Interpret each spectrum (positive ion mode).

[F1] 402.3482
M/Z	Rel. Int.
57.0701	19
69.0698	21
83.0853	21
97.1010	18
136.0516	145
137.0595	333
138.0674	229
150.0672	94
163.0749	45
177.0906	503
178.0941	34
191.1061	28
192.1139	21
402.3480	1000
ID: Tentative formulas, best first: C23H49NO2P+, score 0.08. tR 602 s.

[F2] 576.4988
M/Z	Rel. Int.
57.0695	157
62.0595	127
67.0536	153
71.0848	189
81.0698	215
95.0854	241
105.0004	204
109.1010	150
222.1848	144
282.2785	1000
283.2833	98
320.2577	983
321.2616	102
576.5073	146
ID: Small ions: 109.1010 C8H13+, 95.0854 C7H11+, 81.0698 C6H9+, 71.0848 C5H11+, 67.0536 C5H7+, 62.0595 C2H8NO+, 57.0695 C4H9+. Tentative formulas, best first: C36H66NO4+, score 0.46. tR 603 s.

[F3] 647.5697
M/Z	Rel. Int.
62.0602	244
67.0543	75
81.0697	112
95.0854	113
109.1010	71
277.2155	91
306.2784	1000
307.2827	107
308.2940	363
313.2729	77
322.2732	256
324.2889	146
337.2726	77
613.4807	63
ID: Best ion formula, uncertain: C40H75N2O4+. This ion alone may not settle the call. Confidence 0.51. tR 604 s.
Fragment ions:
- 62.0602 C2H8NO+
- 67.0543 C5H7+
- 81.0697 C6H9+
- 95.0854 C7H11+
- 109.1010 C8H13+
- 277.2155 C18H29O2+
- 306.2784 C20H36NO+
- 308.2940 C20H38NO+
- 313.2729 C19H37O3+
- 322.2732 C20H36NO2+
- 324.2889 C20H38NO2+
- 337.2726 C21H37O3+

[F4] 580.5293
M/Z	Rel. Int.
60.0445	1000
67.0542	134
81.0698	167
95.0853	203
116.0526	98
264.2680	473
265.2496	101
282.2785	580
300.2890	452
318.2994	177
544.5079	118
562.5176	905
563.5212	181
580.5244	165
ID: A weak lead: Cer 36:2;O3, C36H69NO4, [M+H]+. Confidence 0.51. tR 604 s.
Fragment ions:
- 60.0445 C2H6NO+
- 67.0542 C5H7+
- 81.0698 C6H9+
- 95.0853 C7H11+
- 264.2680 C18H34N+
- 282.2785 C18H36NO+
- 300.2890 C18H38NO2+
- 318.2994 C18H40NO3+
- 544.5079 C36H66NO2+ (loss of 2 H2O)
- 562.5176 C36H68NO3+ (loss of H2O)
- 580.5244 C36H70NO4+ precursor

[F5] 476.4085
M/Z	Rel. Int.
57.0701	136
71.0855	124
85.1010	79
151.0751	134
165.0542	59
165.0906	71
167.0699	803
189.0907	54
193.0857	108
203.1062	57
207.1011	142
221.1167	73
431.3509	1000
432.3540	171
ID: Best ion formula, uncertain: C30H54NO3+. The call may need more than this one scan. Confidence 0.76. tR 606 s.
Fragment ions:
- 57.0701 C4H9+
- 71.0855 C5H11+
- 85.1010 C6H13+
- 151.0751 C9H11O2+
- 165.0542 C9H9O3+
- 165.0906 C10H13O2+
- 167.0699 C9H11O3+
- 189.0907 C12H13O2+
- 193.0857 C11H13O3+
- 203.1062 C13H15O2+
- 207.1011 C12H15O3+
- 221.1167 C13H17O3+
- 431.3509 C28H47O3+ (loss of C2H7N)

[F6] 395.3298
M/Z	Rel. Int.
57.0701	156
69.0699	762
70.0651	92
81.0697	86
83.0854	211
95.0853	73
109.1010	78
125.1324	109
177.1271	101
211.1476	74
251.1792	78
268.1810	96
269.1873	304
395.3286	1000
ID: Small ions: 125.1324 C9H17+, 109.1010 C8H13+, 95.0853 C7H11+, 83.0854 C6H11+, 81.0697 C6H9+, 70.0651 C4H8N+, 69.0699 C5H9+, 57.0701 C4H9+. tR 607 s.

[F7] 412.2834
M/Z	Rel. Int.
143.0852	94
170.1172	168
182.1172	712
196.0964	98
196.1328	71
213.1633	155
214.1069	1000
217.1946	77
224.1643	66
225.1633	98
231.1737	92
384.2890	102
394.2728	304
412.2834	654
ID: The ion is C26H38NO3+. Class: Prenol lipids. Confidence 0.99. tR 608 s.
Fragment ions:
- 143.0852 C11H11+
- 170.1172 C9H16NO2+
- 182.1172 C10H16NO2+
- 196.0964 C10H14NO3+
- 196.1328 C11H18NO2+
- 213.1633 C16H21+
- 217.1946 C16H25+
- 224.1643 C13H22NO2+
- 225.1633 C17H21+
- 231.1737 C16H23O+
- 384.2890 C25H38NO2+ (loss of CO)
- 394.2728 C26H36NO2+ (loss of H2O)
- 412.2834 C26H38NO3+ precursor

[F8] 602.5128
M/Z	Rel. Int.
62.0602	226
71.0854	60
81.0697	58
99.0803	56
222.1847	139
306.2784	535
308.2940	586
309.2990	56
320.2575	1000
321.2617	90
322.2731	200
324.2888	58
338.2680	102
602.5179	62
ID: Best ion formula, uncertain: C38H68NO4+. This scan alone may not settle the call. Confidence 0.72. tR 608 s.
Fragment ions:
- 62.0602 C2H8NO+
- 71.0854 C5H11+
- 81.0697 C6H9+
- 99.0803 C6H11O+
- 222.1847 C14H24NO+
- 306.2784 C20H36NO+
- 308.2940 C20H38NO+
- 320.2575 C20H34NO2+
- 322.2731 C20H36NO2+
- 324.2888 C20H38NO2+
- 338.2680 C20H36NO3+
- 602.5179 C38H68NO4+ precursor

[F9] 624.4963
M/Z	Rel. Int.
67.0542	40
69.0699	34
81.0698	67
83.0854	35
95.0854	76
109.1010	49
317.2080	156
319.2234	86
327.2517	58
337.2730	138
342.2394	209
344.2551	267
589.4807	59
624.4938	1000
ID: Best ion formula, uncertain: C38H67NNaO4+. This ion alone may not settle the call. Confidence 0.55. tR 608 s.
Fragment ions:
- 67.0542 C5H7+
- 69.0699 C5H9+
- 81.0698 C6H9+
- 83.0854 C6H11+
- 95.0854 C7H11+
- 109.1010 C8H13+
- 317.2080 C18H30NaO3+
- 319.2234 C18H32NaO3+
- 327.2517 C19H35O4+
- 337.2730 C21H37O3+
- 342.2394 C20H33NNaO2+
- 344.2551 C20H35NNaO2+
- 624.4938 C38H67NNaO4+ precursor

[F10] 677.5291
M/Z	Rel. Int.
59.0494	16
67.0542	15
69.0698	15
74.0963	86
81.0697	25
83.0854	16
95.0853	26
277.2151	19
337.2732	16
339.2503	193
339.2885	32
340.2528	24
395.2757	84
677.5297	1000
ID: Best ion formula, uncertain: C39H74NaO7+. This scan alone may not settle the call. Confidence 0.72. tR 608 s.
Fragment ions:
- 59.0494 C3H7O+
- 67.0542 C5H7+
- 69.0698 C5H9+
- 81.0697 C6H9+
- 83.0854 C6H11+
- 95.0853 C7H11+
- 277.2151 C18H29O2+
- 337.2732 C21H37O3+
- 339.2503 C18H36NaO4+
- 339.2885 C21H39O3+
- 395.2757 C21H40NaO5+
- 677.5297 C39H74NaO7+ precursor

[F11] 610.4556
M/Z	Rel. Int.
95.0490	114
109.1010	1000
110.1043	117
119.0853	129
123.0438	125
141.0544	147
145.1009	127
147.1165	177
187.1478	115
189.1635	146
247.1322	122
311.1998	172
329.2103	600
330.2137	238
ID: Small ions: 147.1165 C11H15+, 145.1009 C11H13+, 141.0544 C7H9O3+, 123.0438 C7H7O2+, 119.0853 C9H11+, 109.1010 C8H13+, 95.0490 C6H7O+. Tentative formulas, best first: C37H60N3O4+, score 0.25. tR 608 s.

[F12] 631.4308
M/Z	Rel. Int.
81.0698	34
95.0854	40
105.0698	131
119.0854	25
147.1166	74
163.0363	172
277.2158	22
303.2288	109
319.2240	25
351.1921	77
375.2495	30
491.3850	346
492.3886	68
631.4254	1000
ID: Small ions: 147.1166 C11H15+, 119.0854 C9H11+, 105.0698 C8H9+, 95.0854 C7H11+, 81.0698 C6H9+. tR 610 s.

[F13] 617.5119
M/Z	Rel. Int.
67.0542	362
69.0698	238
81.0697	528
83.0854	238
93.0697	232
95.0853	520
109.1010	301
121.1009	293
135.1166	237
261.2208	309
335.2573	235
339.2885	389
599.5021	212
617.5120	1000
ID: Best ion formula, uncertain: C39H69O5+. Confidence 0.70. tR 611 s.
Fragment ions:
- 67.0542 C5H7+
- 69.0698 C5H9+
- 81.0697 C6H9+
- 83.0854 C6H11+
- 93.0697 C7H9+
- 95.0853 C7H11+
- 109.1010 C8H13+
- 135.1166 C10H15+
- 261.2208 C18H29O+
- 335.2573 C21H35O3+
- 339.2885 C21H39O3+
- 599.5021 C39H67O4+ (loss of H2O)
- 617.5120 C39H69O5+ precursor

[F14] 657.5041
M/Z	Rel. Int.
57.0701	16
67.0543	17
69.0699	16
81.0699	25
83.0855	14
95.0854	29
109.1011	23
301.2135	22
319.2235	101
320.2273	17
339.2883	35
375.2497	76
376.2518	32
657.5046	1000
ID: Best ion formula, uncertain: C39H70NaO6+. tR 611 s.
Fragment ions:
- 57.0701 C4H9+
- 67.0543 C5H7+
- 69.0699 C5H9+
- 81.0699 C6H9+
- 83.0855 C6H11+
- 95.0854 C7H11+
- 109.1011 C8H13+
- 301.2135 C18H30NaO2+
- 319.2235 C18H32NaO3+
- 339.2883 C21H39O3+
- 375.2497 C21H36NaO4+
- 657.5046 C39H70NaO6+ precursor

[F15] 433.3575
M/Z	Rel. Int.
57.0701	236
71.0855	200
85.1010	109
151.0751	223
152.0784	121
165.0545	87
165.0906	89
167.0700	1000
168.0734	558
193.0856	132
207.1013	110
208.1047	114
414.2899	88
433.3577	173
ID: Small ions: 85.1010 C6H13+, 71.0855 C5H11+, 57.0701 C4H9+. tR 612 s.

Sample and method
Organism or sample type: Alternaria
Instrument: Q Exactive
Preparation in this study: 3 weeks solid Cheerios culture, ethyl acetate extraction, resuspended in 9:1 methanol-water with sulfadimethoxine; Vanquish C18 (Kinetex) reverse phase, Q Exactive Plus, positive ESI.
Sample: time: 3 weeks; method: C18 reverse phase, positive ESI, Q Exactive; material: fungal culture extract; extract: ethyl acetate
Title: Chemical and Genetic Fungal Diversity
Keywords: LCMS, ALTERNARIA
